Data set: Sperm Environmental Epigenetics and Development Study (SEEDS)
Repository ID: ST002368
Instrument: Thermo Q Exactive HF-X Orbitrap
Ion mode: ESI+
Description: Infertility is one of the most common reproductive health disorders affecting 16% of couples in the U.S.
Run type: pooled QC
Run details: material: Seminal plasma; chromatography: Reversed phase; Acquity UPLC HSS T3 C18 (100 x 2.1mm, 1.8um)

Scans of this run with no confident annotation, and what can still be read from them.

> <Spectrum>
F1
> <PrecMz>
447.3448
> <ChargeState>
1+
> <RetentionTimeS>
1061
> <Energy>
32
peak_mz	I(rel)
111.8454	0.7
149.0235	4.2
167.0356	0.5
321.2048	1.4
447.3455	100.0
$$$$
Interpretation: Likely formula C26H48O4 ([M+Na]+, ion C26H48NaO4+).

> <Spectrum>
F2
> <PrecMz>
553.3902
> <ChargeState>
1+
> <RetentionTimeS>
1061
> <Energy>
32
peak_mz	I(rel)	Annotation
263.1980	5.1	C15H28NaO2+
313.1806	100.0	C15H30NaO3S+
313.2413	2.3
553.3896	58.7	precursor
$$$$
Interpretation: Ion formula probably C30H58NaO5S+. A better scan would help confirm this. Confidence 0.69.
Candidates for C30H58O5S [M+Na]+, with the chance of each: Didodecyl 3,3'-sulphinylbispropionate, CCCCCCCCCCCCOC(=O)CC[S+]([O-])CCC(=O)OCCCCCCCCCCCC (24%); none of these (76%)

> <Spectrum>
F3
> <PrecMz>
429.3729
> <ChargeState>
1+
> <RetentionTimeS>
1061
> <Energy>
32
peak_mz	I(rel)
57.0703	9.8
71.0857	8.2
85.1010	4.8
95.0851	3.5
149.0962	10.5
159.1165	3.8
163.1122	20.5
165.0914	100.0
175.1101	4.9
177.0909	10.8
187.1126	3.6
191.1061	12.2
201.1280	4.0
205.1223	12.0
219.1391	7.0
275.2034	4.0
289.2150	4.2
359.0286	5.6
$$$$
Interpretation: Candidate ion formulas, none certain: C29H49O2+, score 0.90. Assuming C29H49O2+: fragment formulas: 219.1391 C14H19O2+, 205.1223 C13H17O2+, 191.1061 C12H15O2+, 177.0909 C11H13O2+, 165.0914 C10H13O2+, 163.1122 C11H15O+, 149.0962 C10H13O+, 85.1010 C6H13+, 71.0857 C5H11+, 57.0703 C4H9+.

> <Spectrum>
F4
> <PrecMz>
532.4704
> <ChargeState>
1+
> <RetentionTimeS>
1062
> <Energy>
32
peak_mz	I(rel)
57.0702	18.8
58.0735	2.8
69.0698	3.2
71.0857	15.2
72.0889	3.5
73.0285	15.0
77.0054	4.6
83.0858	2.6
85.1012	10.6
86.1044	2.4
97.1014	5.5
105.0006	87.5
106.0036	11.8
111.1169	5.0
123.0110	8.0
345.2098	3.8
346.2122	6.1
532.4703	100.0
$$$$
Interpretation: The ion is C32H63NNaO3+. Another ion of the same compound would help confirm this. The spectrum may be mixed.

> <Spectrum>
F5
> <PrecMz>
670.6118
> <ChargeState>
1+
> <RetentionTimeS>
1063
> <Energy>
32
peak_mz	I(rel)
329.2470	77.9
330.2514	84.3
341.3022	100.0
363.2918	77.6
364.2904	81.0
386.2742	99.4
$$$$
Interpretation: The ion is C42H81NNaO3+. Another ion of the same compound would help confirm this. The spectrum may be mixed.

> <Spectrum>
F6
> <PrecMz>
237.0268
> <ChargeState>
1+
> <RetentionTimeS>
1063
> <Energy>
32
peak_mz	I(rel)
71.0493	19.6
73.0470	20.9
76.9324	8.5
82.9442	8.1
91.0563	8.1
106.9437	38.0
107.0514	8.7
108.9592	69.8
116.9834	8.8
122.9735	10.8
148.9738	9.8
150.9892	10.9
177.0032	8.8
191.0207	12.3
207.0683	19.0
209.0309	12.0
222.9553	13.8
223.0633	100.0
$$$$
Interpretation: By mass alone: 71.0493 C4H7O+. The spectrum may be mixed.

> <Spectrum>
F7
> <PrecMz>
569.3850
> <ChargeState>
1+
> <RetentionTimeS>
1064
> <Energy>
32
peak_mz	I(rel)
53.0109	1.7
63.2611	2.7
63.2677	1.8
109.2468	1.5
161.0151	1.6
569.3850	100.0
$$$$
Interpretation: The ion is C30H58NaO6S+. Another ion of the same compound would help confirm this.

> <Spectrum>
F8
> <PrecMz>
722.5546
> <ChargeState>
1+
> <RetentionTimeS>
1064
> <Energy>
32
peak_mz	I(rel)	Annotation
203.0526	1.0	C6H12NaO6+
542.4944	0.9
560.5015	0.6	C34H67NNaO3+ loss of C6H10O5
722.5551	100.0	precursor
$$$$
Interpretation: Likely formula C40H77NO8 ([M+Na]+, ion C40H77NNaO8+). Likely class: Sphingolipids. Confidence 0.93.

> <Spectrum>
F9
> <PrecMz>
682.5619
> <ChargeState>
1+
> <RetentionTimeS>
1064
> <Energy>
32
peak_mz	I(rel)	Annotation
56.0496	1.1
67.0544	1.1
81.0699	1.4
82.0652	3.3
95.0856	1.6
252.2686	9.0	C17H34N+
256.2637	2.3
264.2685	100.0	C18H34N+
282.2789	6.7	C18H36NO+
490.4987	1.0
502.4989	5.0	C34H64NO+ loss of C6H12O6
504.5146	2.4
520.5094	2.7
682.5621	5.7	precursor
$$$$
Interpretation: Likely the lipid HexCer 34:1;O2 (C40H77NO8, [M+H-H2O]+). Confidence 0.81.

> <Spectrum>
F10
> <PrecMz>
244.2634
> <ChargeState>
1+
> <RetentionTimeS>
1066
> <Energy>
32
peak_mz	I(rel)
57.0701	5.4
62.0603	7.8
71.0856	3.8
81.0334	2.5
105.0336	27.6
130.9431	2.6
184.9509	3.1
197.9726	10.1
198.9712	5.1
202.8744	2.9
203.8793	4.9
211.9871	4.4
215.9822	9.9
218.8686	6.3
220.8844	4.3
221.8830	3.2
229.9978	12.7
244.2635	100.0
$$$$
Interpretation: Likely formula C15H33NO ([M+H]+, ion C15H34NO+). The spectrum may be mixed.

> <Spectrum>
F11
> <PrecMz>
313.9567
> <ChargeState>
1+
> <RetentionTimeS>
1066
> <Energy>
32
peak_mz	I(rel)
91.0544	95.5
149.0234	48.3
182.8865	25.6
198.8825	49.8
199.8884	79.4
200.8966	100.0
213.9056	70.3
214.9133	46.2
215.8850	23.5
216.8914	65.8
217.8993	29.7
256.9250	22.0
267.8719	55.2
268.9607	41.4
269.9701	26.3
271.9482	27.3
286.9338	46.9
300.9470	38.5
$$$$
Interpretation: Reads as inorganic or metal-containing ion. Confidence 0.80.

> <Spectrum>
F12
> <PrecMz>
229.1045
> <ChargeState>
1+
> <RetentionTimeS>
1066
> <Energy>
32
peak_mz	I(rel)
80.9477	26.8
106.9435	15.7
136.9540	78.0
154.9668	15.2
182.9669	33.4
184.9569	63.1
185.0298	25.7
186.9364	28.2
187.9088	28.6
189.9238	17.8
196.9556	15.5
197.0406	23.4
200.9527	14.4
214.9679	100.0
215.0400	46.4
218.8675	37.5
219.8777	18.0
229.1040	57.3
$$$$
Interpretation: Reads as inorganic or metal-containing ion. Confidence 0.80. The spectrum may be mixed.

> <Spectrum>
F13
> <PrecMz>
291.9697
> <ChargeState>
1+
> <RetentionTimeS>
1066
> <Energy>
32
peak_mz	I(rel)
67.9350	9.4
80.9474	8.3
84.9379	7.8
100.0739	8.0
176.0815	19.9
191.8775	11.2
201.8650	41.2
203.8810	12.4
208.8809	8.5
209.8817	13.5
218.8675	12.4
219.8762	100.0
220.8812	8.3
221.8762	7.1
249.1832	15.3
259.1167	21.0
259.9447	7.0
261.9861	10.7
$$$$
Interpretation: Reads as inorganic or metal-containing ion. Confidence 0.80.

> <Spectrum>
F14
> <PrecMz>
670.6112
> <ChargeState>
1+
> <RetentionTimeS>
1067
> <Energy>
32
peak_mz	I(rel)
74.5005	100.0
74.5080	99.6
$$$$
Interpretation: The ion is C42H81NNaO3+. Another ion of the same compound would help confirm this. The spectrum may be mixed.

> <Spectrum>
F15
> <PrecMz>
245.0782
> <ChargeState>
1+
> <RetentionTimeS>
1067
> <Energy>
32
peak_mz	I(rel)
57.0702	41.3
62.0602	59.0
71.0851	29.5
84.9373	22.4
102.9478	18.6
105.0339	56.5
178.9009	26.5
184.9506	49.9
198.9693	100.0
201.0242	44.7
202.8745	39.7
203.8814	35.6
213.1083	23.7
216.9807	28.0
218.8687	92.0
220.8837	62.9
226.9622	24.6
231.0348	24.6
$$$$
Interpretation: By mass alone: 71.0851 C5H11+, 62.0602 C2H8NO+, 57.0702 C4H9+. The spectrum may be mixed.

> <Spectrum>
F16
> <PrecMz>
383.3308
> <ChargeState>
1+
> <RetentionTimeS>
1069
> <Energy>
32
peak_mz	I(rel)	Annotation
69.0693	1.3	C5H9+
79.0543	1.3	C6H7+
80.9477	3.0
81.0699	11.8	C6H9+
95.0851	3.3	C7H11+
107.0493	3.5	C7H7O+
107.0854	1.8	C8H11+
109.1011	2.1	C8H13+
135.1155	1.5
147.1189	1.2
157.1015	3.3	C12H13+
159.1158	1.2
178.9025	1.4
202.8760	1.2
213.1623	1.3
304.9398	1.3
365.3137	1.5
383.3314	100.0	precursor
$$$$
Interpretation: Likely formula C27H42O ([M+H]+, ion C27H43O+). Likely class: Steroids and steroid derivatives. Confidence 0.77.
Candidates for C27H42O [M+H]+, with the chance of each: 3,5-cholestadien-7-one, CC(C)CCCC(C)C1CCC2C3C(=O)C=C4C=CCCC4(C)C3CCC12C (26%); CC(C)CCCC(C)C1CCC2C3=CC=C4CC(=O)CCC4(C)C3CCC21C (15%); none of these (59%)

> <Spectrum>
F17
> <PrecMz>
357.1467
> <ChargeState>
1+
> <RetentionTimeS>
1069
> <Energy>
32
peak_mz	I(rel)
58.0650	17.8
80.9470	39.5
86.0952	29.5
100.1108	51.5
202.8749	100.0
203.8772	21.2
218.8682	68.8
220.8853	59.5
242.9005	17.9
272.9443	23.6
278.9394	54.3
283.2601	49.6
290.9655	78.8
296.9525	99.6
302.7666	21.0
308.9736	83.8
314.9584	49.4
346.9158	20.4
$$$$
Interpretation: By mass alone: 58.0650 C3H8N+. The spectrum may be mixed.

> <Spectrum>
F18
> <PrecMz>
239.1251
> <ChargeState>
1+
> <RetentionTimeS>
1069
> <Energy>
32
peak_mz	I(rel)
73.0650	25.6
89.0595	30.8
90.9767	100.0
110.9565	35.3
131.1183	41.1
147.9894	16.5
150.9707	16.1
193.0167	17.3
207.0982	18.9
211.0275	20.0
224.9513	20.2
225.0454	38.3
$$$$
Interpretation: By mass alone: 131.1183 C6H15N2O+, 89.0595 C4H9O2+, 73.0650 C4H9O+. The spectrum may be mixed.

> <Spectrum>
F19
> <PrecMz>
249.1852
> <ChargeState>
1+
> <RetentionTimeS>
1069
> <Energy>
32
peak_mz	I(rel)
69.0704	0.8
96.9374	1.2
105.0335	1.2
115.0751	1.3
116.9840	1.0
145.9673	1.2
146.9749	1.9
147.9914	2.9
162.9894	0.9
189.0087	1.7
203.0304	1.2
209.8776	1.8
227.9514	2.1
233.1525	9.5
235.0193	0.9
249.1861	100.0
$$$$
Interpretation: By mass alone: 115.0751 C6H11O2+, 69.0704 C5H9+. The spectrum may be mixed.

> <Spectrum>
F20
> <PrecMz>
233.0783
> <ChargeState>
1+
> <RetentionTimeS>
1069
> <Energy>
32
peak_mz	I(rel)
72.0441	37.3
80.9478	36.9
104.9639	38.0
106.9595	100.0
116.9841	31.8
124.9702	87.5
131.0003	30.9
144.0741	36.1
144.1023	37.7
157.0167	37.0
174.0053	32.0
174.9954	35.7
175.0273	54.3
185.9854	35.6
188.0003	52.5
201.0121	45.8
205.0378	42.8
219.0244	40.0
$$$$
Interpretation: Neutral losses: C3H9N to 174.0053. By mass alone: 72.0441 C3H6NO+. The spectrum may be mixed.

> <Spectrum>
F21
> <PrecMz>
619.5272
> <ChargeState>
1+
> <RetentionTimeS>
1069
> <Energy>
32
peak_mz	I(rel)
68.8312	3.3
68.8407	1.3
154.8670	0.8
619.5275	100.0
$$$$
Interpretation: The ion is C37H72NaO5+. A better scan would help confirm this.

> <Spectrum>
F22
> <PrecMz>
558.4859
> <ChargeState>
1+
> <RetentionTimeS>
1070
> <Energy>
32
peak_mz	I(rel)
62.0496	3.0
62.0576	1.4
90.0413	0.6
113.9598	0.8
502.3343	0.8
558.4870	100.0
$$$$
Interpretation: The ion is C34H65NNaO3+. Another ion of the same compound would help confirm this.

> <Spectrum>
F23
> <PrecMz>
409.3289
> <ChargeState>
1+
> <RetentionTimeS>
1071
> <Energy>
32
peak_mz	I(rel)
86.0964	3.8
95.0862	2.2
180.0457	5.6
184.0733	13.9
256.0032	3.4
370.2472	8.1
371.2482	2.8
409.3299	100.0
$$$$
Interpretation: By mass alone: 95.0862 C7H11+, 86.0964 C5H12N+.

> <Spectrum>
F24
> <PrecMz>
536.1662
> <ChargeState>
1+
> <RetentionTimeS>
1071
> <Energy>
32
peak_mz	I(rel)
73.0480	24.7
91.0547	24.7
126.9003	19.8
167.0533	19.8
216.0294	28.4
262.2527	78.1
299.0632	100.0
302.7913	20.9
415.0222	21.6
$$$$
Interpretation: Reads as siloxane background ion. A better scan would help confirm this. Confidence 0.93.

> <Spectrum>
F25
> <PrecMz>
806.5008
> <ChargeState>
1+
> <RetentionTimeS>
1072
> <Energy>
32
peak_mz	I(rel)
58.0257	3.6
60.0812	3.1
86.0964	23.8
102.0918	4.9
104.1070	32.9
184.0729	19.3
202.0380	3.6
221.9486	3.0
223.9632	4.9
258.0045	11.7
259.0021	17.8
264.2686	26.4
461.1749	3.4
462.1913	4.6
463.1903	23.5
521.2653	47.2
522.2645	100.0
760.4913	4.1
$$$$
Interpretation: By mass alone: 104.1070 C5H14NO+, 86.0964 C5H12N+.
